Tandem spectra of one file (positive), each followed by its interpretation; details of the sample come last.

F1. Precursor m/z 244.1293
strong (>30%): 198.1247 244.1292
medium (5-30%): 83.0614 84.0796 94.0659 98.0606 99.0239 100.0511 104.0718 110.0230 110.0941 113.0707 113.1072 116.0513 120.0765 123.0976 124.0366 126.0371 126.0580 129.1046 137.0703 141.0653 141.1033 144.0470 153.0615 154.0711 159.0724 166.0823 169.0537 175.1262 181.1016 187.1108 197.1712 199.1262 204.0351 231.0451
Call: The ion is C10H18N3O4+. A better scan would help confirm this. Elutes at 65 s.

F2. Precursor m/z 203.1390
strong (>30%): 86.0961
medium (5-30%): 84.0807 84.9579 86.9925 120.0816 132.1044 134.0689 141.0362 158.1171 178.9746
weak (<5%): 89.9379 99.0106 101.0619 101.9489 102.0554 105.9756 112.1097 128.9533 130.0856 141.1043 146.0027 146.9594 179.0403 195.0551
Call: C9H19N2O3+; most likely C9H18N2O3 as [M+H]+. No structure assigned. Elutes at 65 s.
Chance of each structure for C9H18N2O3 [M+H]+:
- 0.14 Ala-Ile, CCC(C)C(NC(=O)C(C)N)C(=O)O
- 0.06 Leu-ala, CC(C)CC(N)C(=O)NC(C)C(=O)O
- 0.05 Ala-Leu, CC(C)CC(NC(=O)C(C)N)C(=O)O
- 0.75 something else
Fragment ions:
- 158.1171 = C8H16NO2+ loss of CH3NO
- 130.0856 = C6H12NO2+ loss of C3H7NO
- 120.0816 = C8H10N+ loss of CH9NO3
- 102.0554 = C4H8NO2+
- 86.0961 = C5H12N+
- 84.0807 = C5H10N+

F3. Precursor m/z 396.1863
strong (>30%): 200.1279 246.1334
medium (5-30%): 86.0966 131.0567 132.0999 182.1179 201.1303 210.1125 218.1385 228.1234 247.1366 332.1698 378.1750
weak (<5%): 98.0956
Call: C16H30NO10+; most likely C16H29NO10 as [M+H]+. No structure assigned. Elutes at 56 s.
Fragment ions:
- 378.1750 = C16H28NO9+ loss of H2O
- 332.1698 = C15H26NO7+ loss of CH2O2 + H2O
- 246.1334 = C11H20NO5+
- 228.1234 = C11H18NO4+
- 218.1385 = C10H20NO4+
- 210.1125 = C11H16NO3+
- 200.1279 = C10H18NO3+
- 182.1179 = C10H16NO2+
- 98.0956 = C6H12N+
- 86.0966 = C5H12N+

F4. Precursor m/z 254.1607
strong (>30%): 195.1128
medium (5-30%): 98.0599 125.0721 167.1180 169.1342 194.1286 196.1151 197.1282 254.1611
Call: [M+H]+ of C11H19N5O2; a weak lead is Verpacamide A, NC(N)=NCCCC1NC(=O)C2CCCN2C1=O or something close to it. Elutes at 55 s.
Chance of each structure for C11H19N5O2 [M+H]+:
- 0.58 Verpacamide A, NC(N)=NCCCC1NC(=O)C2CCCN2C1=O
- 0.42 something else
Fragment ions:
- 197.1282 = C10H17N2O2+ loss of CH3N3
- 195.1128 = C10H15N2O2+ loss of CH5N3
- 194.1286 = C10H16N3O+ loss of CH4N2O
- 169.1342 = C9H17N2O+ loss of C2H3N3O
- 167.1180 = C9H15N2O+ loss of C2H5N3O
- 98.0599 = C5H8NO+

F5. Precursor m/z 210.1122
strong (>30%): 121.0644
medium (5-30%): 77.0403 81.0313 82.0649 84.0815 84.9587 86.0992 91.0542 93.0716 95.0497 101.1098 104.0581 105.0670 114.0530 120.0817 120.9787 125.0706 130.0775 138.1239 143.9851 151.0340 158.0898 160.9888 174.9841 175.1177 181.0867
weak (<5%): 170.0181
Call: The ion is C11H16NO3+. Elutes at 65 s.

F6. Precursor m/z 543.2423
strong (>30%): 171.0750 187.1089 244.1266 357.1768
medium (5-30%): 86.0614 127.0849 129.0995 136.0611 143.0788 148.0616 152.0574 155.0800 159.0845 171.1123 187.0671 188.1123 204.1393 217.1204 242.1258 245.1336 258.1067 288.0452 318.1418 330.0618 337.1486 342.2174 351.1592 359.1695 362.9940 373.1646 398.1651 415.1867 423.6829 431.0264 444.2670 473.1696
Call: C22H35N6O10+; most likely C22H34N6O10 as [M+H]+. No structure assigned. A better scan would help confirm this. Elutes at 59 s.
Fragment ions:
- 415.1867 = C20H25N5O5+•
- 398.1651 = C16H24N5O7+
- 342.2174 = C20H28N3O2+
- 244.1266 = C8H16N6O3+•
- 171.1123 = C8H15N2O2+
- 171.0750 = C5H9N5O2+•
- 155.0800 = C5H9N5O+•
- 152.0574 = C5H6N5O+
- 148.0616 = C6H6N5+

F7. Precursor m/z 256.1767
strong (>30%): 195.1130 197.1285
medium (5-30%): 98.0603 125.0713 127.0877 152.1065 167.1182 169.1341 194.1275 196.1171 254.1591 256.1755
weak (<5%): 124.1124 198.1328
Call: Tentative composition C11H22N5O2+. Elutes at 59 s.
Chance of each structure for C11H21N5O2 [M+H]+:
- 0.16 CC(C)C1NC(=O)C(CCCNC(=N)N)NC1=O (in silico)
- 0.84 something else
Fragment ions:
- 256.1755 = precursor
- 197.1285 = C10H17N2O2+ loss of CH5N3
- 195.1130 = C10H15N2O2+ loss of CH7N3
- 194.1275 = C10H16N3O+ loss of CH6N2O
- 169.1341 = C9H17N2O+ loss of C2H5N3O
- 167.1182 = C9H15N2O+ loss of C2H7N3O
- 152.1065 = C9H14NO+
- 125.0713 = C6H9N2O+
- 124.1124 = C8H14N+
- 98.0603 = C5H8NO+

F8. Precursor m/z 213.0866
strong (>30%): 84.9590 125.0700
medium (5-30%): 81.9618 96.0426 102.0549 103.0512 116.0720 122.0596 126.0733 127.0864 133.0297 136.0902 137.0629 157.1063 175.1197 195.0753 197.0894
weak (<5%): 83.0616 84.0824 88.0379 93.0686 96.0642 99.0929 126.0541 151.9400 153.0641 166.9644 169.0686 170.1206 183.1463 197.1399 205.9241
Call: C9H13N2O4+; most likely C9H12N2O4 as [M+H]+. No structure assigned. Elutes at 59 s.
Fragment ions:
- 195.0753 = C9H11N2O3+ loss of H2O
- 127.0864 = C6H11N2O+ loss of C3H2O3
- 126.0541 = C6H8NO2+ loss of C3H5NO2
- 125.0700 = C6H9N2O+ loss of C3H4O3
- 122.0596 = C7H8NO+ loss of C2H5NO3
- 102.0549 = C4H8NO2+

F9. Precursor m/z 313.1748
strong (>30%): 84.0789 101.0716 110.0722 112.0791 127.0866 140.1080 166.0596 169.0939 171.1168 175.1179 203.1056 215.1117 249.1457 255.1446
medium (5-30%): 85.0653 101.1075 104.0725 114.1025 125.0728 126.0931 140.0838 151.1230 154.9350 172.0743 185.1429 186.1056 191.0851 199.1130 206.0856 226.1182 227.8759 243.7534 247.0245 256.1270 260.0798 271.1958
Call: Low-mass fragments fit 171.1168 C13H15+, 151.1230 C9H15N2+, 127.0866 C6H11N2O+, 101.1075 C5H13N2+, 101.0716 C4H9N2O+, 85.0653 C5H9O+. Elutes at 58 s.

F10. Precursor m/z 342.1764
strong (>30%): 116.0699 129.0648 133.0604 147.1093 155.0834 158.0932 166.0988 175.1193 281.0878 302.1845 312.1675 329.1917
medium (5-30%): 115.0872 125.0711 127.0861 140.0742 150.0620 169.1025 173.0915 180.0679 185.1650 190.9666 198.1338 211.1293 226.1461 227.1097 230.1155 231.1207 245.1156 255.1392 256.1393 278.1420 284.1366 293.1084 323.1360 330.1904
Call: Low-mass fragments fit 173.0915 C7H13N2O3+, 129.0648 C5H9N2O2+, 125.0711 C6H9N2O+, 116.0699 C5H10NO2+, 115.0872 C5H11N2O+. Elutes at 61 s.

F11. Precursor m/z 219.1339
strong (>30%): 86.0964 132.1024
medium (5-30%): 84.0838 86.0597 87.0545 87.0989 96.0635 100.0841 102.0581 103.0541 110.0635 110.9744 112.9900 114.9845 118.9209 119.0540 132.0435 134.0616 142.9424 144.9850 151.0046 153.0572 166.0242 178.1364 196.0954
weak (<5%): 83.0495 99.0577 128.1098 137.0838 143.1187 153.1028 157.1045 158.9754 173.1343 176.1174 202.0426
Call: C9H19N2O4+; most likely C9H18N2O4 as [M+H]+. No structure assigned. Elutes at 61 s.
Fragment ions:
- 153.1028 = C8H13N2O+ loss of CH6O3
- 132.1024 = C6H14NO2+ loss of C3H5NO2
- 103.0541 = C8H7+
- 87.0545 = C3H7N2O+
- 86.0964 = C5H12N+
- 86.0597 = C4H8NO+
- 83.0495 = C5H7O+

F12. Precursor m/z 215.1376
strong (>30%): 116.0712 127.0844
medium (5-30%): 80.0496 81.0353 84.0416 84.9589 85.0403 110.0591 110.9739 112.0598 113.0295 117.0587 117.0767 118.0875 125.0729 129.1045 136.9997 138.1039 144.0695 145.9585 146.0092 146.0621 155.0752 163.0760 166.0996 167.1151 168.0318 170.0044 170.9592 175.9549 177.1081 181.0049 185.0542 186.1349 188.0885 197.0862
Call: The ion is C10H19N2O3+. A better scan would help confirm this. Elutes at 61 s.

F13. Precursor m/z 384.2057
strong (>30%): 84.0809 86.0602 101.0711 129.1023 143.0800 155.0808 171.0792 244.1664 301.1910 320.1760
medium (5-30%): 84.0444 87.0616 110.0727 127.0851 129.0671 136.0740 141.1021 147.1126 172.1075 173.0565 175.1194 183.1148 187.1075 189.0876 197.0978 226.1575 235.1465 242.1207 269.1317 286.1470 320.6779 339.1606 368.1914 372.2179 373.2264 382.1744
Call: Low-mass fragments fit 172.1075 C7H14N3O2+, 147.1126 C6H15N2O2+, 129.1023 C6H13N2O+, 101.0711 C4H9N2O+, 86.0602 C4H8NO+, 84.0809 C5H10N+, 84.0444 C4H6NO+. Elutes at 58 s.

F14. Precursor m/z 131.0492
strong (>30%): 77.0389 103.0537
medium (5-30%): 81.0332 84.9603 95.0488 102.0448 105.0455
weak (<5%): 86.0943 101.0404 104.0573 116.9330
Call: The ion is C9H7O+. A better scan would help confirm this. Elutes at 64 s.
Fragment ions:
- 103.0537 = C8H7+ loss of CO
- 81.0332 = C5H5O+ loss of C4H2
- 77.0389 = C6H5+ loss of C3H2O

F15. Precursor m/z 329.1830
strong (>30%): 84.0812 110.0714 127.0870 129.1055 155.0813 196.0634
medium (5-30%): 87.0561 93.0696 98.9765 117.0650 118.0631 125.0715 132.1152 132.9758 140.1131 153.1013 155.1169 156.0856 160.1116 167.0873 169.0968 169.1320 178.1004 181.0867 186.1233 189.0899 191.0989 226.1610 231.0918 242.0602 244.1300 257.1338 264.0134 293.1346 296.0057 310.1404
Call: Tentative composition C14H25N4O5+. A better scan would help confirm this. Elutes at 58 s.
Fragment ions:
- 196.0634 = C12H8N2O+•
- 189.0899 = C12H13O2+
- 186.1233 = C8H16N3O2+
- 181.0867 = C10H13O3+
- 169.0968 = C8H13N2O2+
- 160.1116 = C11H14N+
- 155.1169 = C8H15N2O+
- 155.0813 = C7H11N2O2+
- 153.1013 = C8H13N2O+
- 127.0870 = C6H11N2O+
- 125.0715 = C6H9N2O+
- 117.0650 = C4H9N2O2+
- 110.0714 = C5H8N3+
- 93.0696 = C7H9+
- 87.0561 = C3H7N2O+
- 84.0812 = C5H10N+

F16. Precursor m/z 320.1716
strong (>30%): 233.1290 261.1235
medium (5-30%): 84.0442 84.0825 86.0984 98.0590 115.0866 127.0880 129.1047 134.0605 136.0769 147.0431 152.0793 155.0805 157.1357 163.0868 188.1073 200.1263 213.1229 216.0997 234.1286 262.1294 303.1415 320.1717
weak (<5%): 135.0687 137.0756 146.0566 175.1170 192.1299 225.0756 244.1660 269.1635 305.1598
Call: [M+H]+ of C15H21N5O3; a weak lead is N=C(N)NCCCC1NC(=O)C(Cc2ccc(O)cc2)NC1=O or something close to it. Elutes at 56 s.
Chance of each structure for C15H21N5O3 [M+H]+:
- 0.66 N=C(N)NCCCC1NC(=O)C(Cc2ccc(O)cc2)NC1=O
- 0.34 something else
Fragment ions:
- 320.1717 = precursor
- 261.1235 = C14H17N2O3+ loss of CH5N3
- 233.1290 = C13H17N2O2+ loss of C2H5N3O
- 225.0756 = C12H9N4O+ loss of C3H13NO2
- 216.0997 = C11H12N4O+•
- 213.1229 = C10H17N2O3+
- 188.1073 = C12H14NO+
- 163.0868 = C9H11N2O+
- 155.0805 = C7H11N2O2+
- 147.0431 = C9H7O2+
- 146.0566 = C4H8N3O3+
- 134.0605 = C8H8NO+
- 115.0866 = C5H11N2O+
- 98.0590 = C5H8NO+
- 84.0442 = C4H6NO+

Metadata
Instrument: maXis
Preparation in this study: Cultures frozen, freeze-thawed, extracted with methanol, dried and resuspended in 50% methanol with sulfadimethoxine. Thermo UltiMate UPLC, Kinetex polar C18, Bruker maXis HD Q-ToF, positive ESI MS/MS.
Sample metadata: medium: fecal culture medium with bile salts; run type: medium control; strain: Propionibacterium acnes HL082PA2; time: 72 h anaerobic incubation; method: polar C18 reverse phase, positive ESI, maXis Q-ToF; extract: methanol
Study: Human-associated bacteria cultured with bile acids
